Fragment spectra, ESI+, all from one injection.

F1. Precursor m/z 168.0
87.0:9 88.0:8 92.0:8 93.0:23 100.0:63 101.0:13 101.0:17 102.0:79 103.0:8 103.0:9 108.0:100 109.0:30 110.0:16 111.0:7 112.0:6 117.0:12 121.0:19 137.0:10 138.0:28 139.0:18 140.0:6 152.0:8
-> Reads as magnesium adduct ion (MgC5H8N2OS+). (p = 0.67). Elutes at 1.9 min.

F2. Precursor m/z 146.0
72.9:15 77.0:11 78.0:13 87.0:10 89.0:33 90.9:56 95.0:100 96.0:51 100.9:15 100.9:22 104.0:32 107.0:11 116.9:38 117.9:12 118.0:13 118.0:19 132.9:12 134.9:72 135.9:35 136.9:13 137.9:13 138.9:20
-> Likely inorganic or metal-containing ion. This scan alone may not settle the call. (p = 0.78). Elutes at 2.0 min.

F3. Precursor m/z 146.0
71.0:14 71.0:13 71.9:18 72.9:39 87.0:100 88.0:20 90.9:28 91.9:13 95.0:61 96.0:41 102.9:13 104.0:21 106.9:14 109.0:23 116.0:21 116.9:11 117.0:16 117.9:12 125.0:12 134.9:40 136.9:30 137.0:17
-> Likely inorganic or metal-containing ion. This scan alone may not settle the call. (p = 0.71). Elutes at 2.0 min.

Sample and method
MS platform: Maxis II HD Bruker q-TOF
Preparation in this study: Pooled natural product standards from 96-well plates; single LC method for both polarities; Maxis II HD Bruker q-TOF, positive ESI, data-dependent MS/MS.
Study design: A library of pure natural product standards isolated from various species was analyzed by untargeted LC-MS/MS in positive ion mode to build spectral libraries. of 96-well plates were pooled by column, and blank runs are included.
Run type: standard
Study: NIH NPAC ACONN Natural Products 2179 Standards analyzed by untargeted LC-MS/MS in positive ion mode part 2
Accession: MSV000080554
